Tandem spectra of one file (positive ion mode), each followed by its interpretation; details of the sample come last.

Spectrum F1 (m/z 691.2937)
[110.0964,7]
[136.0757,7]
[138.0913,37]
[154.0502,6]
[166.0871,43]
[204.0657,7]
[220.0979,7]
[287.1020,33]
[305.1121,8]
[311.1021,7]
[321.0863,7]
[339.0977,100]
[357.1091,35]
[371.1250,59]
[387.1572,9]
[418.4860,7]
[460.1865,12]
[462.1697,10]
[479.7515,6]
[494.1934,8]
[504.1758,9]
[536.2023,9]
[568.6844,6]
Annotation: Low-mass fragments fit 154.0502 C7H8NO3+, 138.0913 C8H12NO+, 136.0757 C8H10NO+, 110.0964 C7H12N+. Elutes at 3.6 min.

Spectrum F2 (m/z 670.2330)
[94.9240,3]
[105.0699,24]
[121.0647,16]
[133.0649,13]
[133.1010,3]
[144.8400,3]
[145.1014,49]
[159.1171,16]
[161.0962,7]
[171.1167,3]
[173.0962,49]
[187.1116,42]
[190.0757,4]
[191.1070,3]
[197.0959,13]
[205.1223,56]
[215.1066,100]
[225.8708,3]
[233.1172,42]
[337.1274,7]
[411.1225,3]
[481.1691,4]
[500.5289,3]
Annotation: Tentative composition C30H40NO16+. Elutes at 3.5 min.
Peak assignments: 105.0699 C8H9+ | 121.0647 C8H9O+ | 133.0649 C9H9O+ | 145.1014 C11H13+ | 159.1171 C12H15+ | 161.0962 C11H13O+ | 173.0962 C12H13O+ | 187.1116 C13H15O+ | 197.0959 C14H13O+ | 205.1223 C13H17O2+ | 215.1066 C14H15O2+ | 233.1172 C14H17O3+ | 337.1274 C17H21O7+

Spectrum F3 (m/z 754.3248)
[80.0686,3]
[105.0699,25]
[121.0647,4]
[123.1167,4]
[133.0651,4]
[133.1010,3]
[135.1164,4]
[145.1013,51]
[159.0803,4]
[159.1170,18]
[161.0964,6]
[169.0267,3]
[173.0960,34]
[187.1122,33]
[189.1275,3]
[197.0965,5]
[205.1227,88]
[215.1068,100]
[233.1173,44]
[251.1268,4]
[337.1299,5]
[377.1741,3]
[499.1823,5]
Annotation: Low-mass fragments fit 159.1170 C12H15+, 145.1013 C11H13+, 105.0699 C8H9+. Ranked ion formulas (unconfirmed): C31H52N3O18+ 0.30; C43H48NO11+ 0.13. Elutes at 3.7 min.

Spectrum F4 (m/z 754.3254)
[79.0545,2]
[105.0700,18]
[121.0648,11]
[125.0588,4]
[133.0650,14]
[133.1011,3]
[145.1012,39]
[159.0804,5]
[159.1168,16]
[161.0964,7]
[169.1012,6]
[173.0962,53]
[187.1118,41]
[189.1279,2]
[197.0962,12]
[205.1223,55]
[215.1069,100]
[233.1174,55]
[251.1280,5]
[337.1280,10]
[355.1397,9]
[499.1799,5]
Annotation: Tentative composition C36H52NO16+. Elutes at 3.6 min.
Peak assignments: 105.0700 C8H9+ | 121.0648 C8H9O+ | 133.0650 C9H9O+ | 145.1012 C11H13+ | 159.0804 C11H11O+ | 159.1168 C12H15+ | 161.0964 C11H13O+ | 169.1012 C13H13+ | 173.0962 C12H13O+ | 187.1118 C13H15O+ | 197.0962 C14H13O+ | 205.1223 C13H17O2+ | 215.1069 C14H15O2+ | 233.1174 C14H17O3+ | 251.1280 C14H19O4+ | 337.1280 C17H21O7+ | 355.1397 C17H23O8+ | 499.1799 C23H31O12+

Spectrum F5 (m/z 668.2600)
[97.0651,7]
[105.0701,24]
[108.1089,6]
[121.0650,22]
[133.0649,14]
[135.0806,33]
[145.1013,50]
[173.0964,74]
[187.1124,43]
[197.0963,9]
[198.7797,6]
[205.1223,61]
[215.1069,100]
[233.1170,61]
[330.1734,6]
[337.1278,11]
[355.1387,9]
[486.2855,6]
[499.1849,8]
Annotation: Low-mass fragments fit 145.1013 C11H13+, 135.0806 C9H11O+, 121.0650 C8H9O+, 105.0701 C8H9+, 97.0651 C6H9O+. Elutes at 3.5 min.

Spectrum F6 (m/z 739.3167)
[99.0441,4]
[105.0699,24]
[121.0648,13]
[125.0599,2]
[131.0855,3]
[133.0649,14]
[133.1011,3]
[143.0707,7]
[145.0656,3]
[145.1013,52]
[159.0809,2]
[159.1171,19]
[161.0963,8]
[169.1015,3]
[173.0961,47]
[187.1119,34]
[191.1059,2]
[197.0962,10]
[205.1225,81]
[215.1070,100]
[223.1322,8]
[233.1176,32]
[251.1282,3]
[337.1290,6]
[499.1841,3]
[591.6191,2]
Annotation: Tentative composition C36H51O16+. This ion alone may not settle the call. Elutes at 3.5 min.
Peak assignments: 105.0699 C8H9+ | 121.0648 C8H9O+ | 133.0649 C9H9O+ | 143.0707 C7H11O3+ | 145.1013 C11H13+ | 159.1171 C12H15+ | 161.0963 C11H13O+ | 173.0961 C12H13O+ | 187.1119 C13H15O+ | 197.0962 C14H13O+ | 205.1225 C13H17O2+ | 215.1070 C14H15O2+ | 223.1322 C13H19O3+ | 233.1176 C14H17O3+ | 337.1290 C17H21O7+

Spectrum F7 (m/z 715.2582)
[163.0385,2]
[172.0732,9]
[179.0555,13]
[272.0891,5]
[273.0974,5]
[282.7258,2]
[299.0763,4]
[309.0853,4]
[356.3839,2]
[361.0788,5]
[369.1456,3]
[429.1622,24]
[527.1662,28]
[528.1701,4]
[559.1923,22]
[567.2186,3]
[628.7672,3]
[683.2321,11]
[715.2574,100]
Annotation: Tentative composition C35H40N4NaO11+. Elutes at 3.4 min.
Peak assignments: 163.0385 C9H7O3+ | 172.0732 C9H11NNaO+ | 272.0891 C13H15NNaO4+ | 309.0853 C15H14N2NaO4+ | 683.2321 C34H36N4NaO10+ (CH4O lost) | 715.2574 C35H40N4NaO11+ precursor

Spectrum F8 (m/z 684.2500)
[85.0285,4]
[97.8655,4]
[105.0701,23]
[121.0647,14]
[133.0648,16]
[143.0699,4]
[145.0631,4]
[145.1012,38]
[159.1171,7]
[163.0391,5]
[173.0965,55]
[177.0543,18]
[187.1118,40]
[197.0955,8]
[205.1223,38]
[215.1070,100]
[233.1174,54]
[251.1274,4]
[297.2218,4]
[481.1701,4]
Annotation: Tentative composition C31H42NO16+. Elutes at 3.3 min.
Peak assignments: 105.0701 C8H9+ | 121.0647 C8H9O+ | 133.0648 C9H9O+ | 145.1012 C11H13+ | 159.1171 C12H15+ | 163.0391 C9H7O3+ | 173.0965 C12H13O+ | 177.0543 C10H9O3+ | 187.1118 C13H15O+ | 197.0955 C14H13O+ | 205.1223 C13H17O2+ | 215.1070 C14H15O2+ | 233.1174 C14H17O3+ | 251.1274 C14H19O4+ | 481.1701 C23H29O11+

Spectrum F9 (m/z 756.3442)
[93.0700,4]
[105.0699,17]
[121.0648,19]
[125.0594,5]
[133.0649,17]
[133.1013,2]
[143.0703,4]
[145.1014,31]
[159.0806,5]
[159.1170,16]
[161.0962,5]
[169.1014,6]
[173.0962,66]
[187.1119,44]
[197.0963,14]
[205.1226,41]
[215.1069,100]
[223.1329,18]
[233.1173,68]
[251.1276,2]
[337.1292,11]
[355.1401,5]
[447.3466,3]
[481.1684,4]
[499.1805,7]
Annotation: Tentative composition C36H54NO16+. Elutes at 3.4 min.
Peak assignments: 93.0700 C7H9+ | 105.0699 C8H9+ | 121.0648 C8H9O+ | 125.0594 C7H9O2+ | 133.0649 C9H9O+ | 143.0703 C7H11O3+ | 145.1014 C11H13+ | 159.0806 C11H11O+ | 159.1170 C12H15+ | 161.0962 C11H13O+ | 169.1014 C13H13+ | 173.0962 C12H13O+ | 187.1119 C13H15O+ | 197.0963 C14H13O+ | 205.1226 C13H17O2+ | 215.1069 C14H15O2+ | 223.1329 C13H19O3+ | 233.1173 C14H17O3+ | 337.1292 C17H21O7+ | 355.1401 C17H23O8+ | 499.1805 C23H31O12+

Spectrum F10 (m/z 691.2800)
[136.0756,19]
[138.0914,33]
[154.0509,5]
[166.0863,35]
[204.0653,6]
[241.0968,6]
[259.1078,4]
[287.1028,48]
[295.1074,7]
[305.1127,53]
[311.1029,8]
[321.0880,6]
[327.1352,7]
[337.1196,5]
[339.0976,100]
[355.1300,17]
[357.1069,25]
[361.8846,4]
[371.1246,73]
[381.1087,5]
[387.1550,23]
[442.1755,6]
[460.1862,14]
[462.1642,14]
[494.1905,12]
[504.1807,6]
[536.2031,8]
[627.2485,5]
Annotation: Low-mass fragments fit 138.0914 C8H12NO+, 136.0756 C8H10NO+. Elutes at 3.5 min.

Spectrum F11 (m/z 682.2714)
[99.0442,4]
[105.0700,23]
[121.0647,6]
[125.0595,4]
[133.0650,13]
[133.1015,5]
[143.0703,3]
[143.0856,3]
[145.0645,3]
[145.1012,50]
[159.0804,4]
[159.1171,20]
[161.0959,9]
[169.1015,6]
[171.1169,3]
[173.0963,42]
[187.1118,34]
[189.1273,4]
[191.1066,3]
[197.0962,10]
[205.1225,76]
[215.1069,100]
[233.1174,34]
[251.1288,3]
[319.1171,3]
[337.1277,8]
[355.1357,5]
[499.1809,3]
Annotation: Ranked ion formulas (unconfirmed): C32H44NO15+ 0.78. Top candidate: [M+NH4]+ of C32H40O15. Under C32H44NO15+: assigned ions: 337.1277 C17H21O7+, 233.1174 C14H17O3+, 215.1069 C14H15O2+, 205.1225 C13H17O2+, 197.0962 C14H13O+, 187.1118 C13H15O+, 173.0963 C12H13O+, 169.1015 C13H13+, 161.0959 C11H13O+, 159.1171 C12H15+, 145.1012 C11H13+, 133.1015 C10H13+, 133.0650 C9H9O+, 121.0647 C8H9O+, 105.0700 C8H9+. Elutes at 3.5 min.

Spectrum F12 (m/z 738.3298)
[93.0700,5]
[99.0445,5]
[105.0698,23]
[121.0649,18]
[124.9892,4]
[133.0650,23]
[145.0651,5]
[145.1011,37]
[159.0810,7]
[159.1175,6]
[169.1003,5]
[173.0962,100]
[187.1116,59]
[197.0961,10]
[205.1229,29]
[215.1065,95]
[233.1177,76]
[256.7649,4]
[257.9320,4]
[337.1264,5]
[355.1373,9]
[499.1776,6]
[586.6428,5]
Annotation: Low-mass fragments fit 159.1175 C12H15+, 145.1011 C11H13+, 121.0649 C8H9O+, 105.0698 C8H9+, 99.0445 C5H7O2+, 93.0700 C7H9+. Ranked ion formulas (unconfirmed): C43H48NO10+ 0.14. Elutes at 3.8 min.

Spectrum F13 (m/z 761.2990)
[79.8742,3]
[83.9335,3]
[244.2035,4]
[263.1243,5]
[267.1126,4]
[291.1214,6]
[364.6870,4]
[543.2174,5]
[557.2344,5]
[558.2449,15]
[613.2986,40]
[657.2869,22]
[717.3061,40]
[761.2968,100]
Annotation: C36H50NaO16+; most likely C36H50O16 as [M+Na]+. No structure assigned. Elutes at 3.3 min.
Peak assignments: 291.1214 C14H20NaO5+ | 557.2344 C28H38NaO10+ | 613.2986 C32H46NaO10+ (C4H4O6 lost) | 657.2869 C33H46NaO12+ (C3H4O4 lost) | 761.2968 C36H50NaO16+ precursor

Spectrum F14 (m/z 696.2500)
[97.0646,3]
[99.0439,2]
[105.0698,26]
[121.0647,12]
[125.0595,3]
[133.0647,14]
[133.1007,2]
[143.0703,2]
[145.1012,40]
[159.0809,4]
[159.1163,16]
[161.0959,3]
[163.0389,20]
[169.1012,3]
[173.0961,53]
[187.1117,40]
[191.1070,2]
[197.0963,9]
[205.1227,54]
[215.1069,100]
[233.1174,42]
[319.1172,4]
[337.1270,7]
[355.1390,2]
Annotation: Ranked ion formulas (unconfirmed): C32H42NO16+ 0.82. Top candidate: [M+NH4]+ of C32H38O16. Under C32H42NO16+: fragments: 233.1174 C14H17O3+, 215.1069 C14H15O2+, 205.1227 C13H17O2+, 197.0963 C14H13O+, 187.1117 C13H15O+, 173.0961 C12H13O+, 163.0389 C9H7O3+, 159.1163 C12H15+, 159.0809 C11H11O+, 145.1012 C11H13+, 133.0647 C9H9O+, 121.0647 C8H9O+, 105.0698 C8H9+. Elutes at 3.4 min.

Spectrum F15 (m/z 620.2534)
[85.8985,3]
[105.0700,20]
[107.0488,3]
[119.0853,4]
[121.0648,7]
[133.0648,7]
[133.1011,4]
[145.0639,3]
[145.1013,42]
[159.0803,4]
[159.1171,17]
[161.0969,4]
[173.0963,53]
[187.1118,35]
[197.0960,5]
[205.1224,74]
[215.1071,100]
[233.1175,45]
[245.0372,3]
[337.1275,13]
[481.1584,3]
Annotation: C27H42NO15+; most likely C27H38O15 as [M+NH4]+. No structure assigned. Elutes at 3.3 min.
Peak assignments: 105.0700 C8H9+ | 121.0648 C8H9O+ | 133.0648 C9H9O+ | 145.1013 C11H13+ | 159.0803 C11H11O+ | 159.1171 C12H15+ | 161.0969 C11H13O+ | 173.0963 C12H13O+ | 187.1118 C13H15O+ | 197.0960 C14H13O+ | 205.1224 C13H17O2+ | 215.1071 C14H15O2+ | 233.1175 C14H17O3+ | 337.1275 C17H21O7+

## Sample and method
Organism: Cucumis melo
Mass spectrometer: q-exactive
Run details: treatment: seed bacterization with Bacillus subtilis 3610; time: 45 days plant; material: leaf
Study: Bacterized plants 2 - control and 3610
